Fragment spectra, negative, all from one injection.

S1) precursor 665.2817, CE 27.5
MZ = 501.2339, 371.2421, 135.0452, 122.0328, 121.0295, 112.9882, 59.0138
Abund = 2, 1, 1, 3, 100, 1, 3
ann = -, -, -, -, C7H5O2-, -, -
Best ion formula, uncertain: C33H45O14-. Confidence 0.88.

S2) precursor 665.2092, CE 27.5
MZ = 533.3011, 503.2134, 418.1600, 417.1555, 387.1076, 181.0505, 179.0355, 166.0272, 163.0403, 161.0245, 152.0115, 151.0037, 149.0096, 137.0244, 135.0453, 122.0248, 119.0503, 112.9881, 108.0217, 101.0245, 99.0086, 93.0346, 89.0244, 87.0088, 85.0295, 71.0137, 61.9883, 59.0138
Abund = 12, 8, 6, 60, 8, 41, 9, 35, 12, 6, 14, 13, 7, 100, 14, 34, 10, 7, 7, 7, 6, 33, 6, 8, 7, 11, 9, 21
ann = -, -, -, C22H25O8-, -, C9H9O4-, C9H7O4-, C8H6O4-•, C9H7O3-, C9H5O3-, C7H4O4-•, -, C4H5O6-, C7H5O3-, C8H7O2-, -, C8H7O-, C4HO4-, -, C4H5O3-, C4H3O3-, C6H5O-, C3H5O3-, C3H3O3-, C4H5O2-, C3H3O2-, -, C2H3O2-
Ion C31H37O16-, likely [M-H]- of C31H38O16; structure open. Confidence 0.72.

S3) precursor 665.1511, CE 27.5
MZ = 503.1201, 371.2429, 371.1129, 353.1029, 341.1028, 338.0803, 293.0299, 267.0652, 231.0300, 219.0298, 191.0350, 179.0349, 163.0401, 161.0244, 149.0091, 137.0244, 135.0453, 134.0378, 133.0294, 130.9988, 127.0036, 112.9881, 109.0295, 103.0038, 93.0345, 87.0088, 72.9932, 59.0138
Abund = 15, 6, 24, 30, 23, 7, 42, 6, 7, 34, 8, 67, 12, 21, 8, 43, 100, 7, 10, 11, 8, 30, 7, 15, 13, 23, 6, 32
ann = C24H23O12-, -, -, -, -, -, -, -, C12H7O5-, C11H7O5-, C10H7O4-, C9H7O4-, C9H7O3-, C9H5O3-, C4H5O6-, C7H5O3-, C8H7O2-, -, C8H5O2-, C4H3O5-, C5H3O4-, C4HO4-, C6H5O2-, C3H3O4-, C6H5O-, C3H3O3-, C2HO3-, C2H3O2-
Best ion formula, uncertain: C33H29O15-. Confidence 0.74.

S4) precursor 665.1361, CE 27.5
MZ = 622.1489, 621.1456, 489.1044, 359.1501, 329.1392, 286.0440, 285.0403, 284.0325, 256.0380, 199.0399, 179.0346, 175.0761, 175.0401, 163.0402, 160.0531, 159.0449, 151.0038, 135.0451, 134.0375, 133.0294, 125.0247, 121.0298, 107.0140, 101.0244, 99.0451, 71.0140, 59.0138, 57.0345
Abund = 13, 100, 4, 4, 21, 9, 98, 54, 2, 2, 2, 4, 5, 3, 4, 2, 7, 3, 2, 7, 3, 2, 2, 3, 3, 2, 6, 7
ann = -, -, C23H21O12-, -, -, -, C15H9O6-, C15H8O6-•, -, -, -, C11H11O2-, C10H7O3-, -, -, -, -, -, -, C8H5O2-, -, -, -, -, -, -, C2H3O2-, C3H5O-
Ion formula C29H29O18-; adduct and structure open. Class: Flavonoids. Confidence 1.00.

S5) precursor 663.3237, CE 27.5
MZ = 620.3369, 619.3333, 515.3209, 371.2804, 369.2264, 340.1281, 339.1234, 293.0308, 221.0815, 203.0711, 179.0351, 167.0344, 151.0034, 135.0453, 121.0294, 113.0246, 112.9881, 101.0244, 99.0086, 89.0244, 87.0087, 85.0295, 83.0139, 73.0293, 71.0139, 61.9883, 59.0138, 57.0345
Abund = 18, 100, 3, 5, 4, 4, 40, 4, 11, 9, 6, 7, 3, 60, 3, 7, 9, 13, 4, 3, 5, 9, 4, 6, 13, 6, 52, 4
Fragments with one fitting formula: 113.0246 C5H5O3-, 101.0244 C4H5O3-, 87.0087 C3H3O3-, 85.0295 C4H5O2-, 73.0293 C3H5O2-, 71.0139 C3H3O2-, 59.0138 C2H3O2-. Formula: undetermined. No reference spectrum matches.

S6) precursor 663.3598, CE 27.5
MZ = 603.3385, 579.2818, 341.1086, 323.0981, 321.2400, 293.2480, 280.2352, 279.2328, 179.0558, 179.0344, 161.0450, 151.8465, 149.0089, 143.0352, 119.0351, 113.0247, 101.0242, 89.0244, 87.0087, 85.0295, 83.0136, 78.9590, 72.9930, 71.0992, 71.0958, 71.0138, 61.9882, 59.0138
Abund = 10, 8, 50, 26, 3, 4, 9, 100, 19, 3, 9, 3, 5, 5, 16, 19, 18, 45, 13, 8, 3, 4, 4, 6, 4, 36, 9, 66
ann = C30H51O12-, C30H43O11-, -, -, -, -, -, C18H31O2-, C6H11O6-, -, -, -, C4H5O6-, C6H7O4-, C4H7O4-, C5H5O3-, C4H5O3-, C3H5O3-, C3H3O3-, C4H5O2-, -, -, -, -, -, C3H3O2-, -, C2H3O2-
Tentatively CCCCCC=CCC=CCCCCCCCC(=O)OCC1OC(OC2OC(CO)C(O)C(O)C2O)C(O)C(O)C1O or a related isomer (C30H52O12, [M+CH3COO]-). Confidence 0.51.
Possible structures for C30H52O12 [M+CH3COO]- (probability): CCCCCC=CCC=CCCCCCCCC(=O)OCC1OC(OC2(CO)OC(CO)C(O)C2O)C(O)C(O)C1O, p=0.20; CCCCCC=CCC=CCCCCCCCC(=O)OCC1OC(OC2OC(CO)C(O)C(O)C2O)C(O)C(O)C1O, p=0.08; CCCCCC=CCC=CCCCCCCCC(=O)OCC1OC(CO)(OC2OC(CO)C(O)C(O)C2O)C(O)C1O, p=0.05; CCCCCC=CCC=CCCCCCCCC(=O)OCC1(OC2OC(CO)C(O)C(O)C2O)OC(CO)C(O)C1O, p=0.04; not listed, p=0.63

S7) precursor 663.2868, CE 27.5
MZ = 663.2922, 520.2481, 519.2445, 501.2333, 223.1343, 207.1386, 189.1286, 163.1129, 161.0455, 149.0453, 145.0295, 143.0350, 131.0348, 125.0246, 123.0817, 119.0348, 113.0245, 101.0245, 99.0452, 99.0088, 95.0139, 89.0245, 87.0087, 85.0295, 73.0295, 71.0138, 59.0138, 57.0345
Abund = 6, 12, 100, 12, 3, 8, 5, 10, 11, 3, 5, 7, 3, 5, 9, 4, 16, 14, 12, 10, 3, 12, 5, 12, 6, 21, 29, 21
ann = precursor, -, -, -, -, -, C13H17O-, C11H15O-, C6H9O5-, -, C9H5O2-, C6H7O4-, -, C6H5O3-, C8H11O-, -, C5H5O3-, C4H5O3-, C5H7O2-, C4H3O3-, -, C3H5O3-, C3H3O3-, C4H5O2-, C3H5O2-, C3H3O2-, C2H3O2-, C3H5O-
Ion C30H47O16-, likely [M-H]- of C30H48O16; structure open. Confidence 0.82.

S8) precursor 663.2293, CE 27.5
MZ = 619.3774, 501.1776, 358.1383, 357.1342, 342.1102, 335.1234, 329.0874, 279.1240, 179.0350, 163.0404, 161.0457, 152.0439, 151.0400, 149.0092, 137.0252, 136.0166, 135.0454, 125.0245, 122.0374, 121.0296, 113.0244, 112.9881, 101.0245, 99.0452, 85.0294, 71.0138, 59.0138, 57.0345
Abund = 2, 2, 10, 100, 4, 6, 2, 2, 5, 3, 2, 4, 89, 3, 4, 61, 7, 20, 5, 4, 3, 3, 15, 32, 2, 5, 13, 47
ann = -, -, -, -, -, -, -, -, C9H7O4-, -, -, -, C8H7O3-, -, -, C7H4O3-•, C8H7O2-, C6H5O3-, -, C7H5O2-, -, -, C4H5O3-, C5H7O2-, -, C3H3O2-, C2H3O2-, C3H5O-
Ion C32H39O15-, likely [M-H]- of C32H40O15; structure open. Class: Lignan glycosides. Confidence 0.99.

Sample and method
Study organism: Pterocarpus macrocarpus
Mass spectrometer: Q Exactive
Data set: Reference metabolome of Pterocarpus macrocarpus, several tissues, redundant spectra removed
